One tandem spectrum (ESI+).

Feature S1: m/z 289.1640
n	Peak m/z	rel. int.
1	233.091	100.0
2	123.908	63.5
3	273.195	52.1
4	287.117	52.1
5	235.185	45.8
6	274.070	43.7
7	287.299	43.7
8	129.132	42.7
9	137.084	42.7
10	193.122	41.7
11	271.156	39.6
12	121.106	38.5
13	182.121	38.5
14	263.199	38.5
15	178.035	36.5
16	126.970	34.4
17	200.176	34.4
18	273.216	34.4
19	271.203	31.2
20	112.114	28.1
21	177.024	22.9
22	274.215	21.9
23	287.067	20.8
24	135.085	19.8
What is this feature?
Ion formula probably C14H25O6+. The call may need more than this one scan. Some main peaks are unassigned, so the spectrum may be mixed. RT 5.9 min.

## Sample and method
Organism or sample type: Homo sapiens
Acquired on: maXis
Run details: material: skin swab; clinical group: healthy; method: electrospray ionization (positive), C18 reverse phase, maXis Impact; extract: ethanol-water (1:1)
Project: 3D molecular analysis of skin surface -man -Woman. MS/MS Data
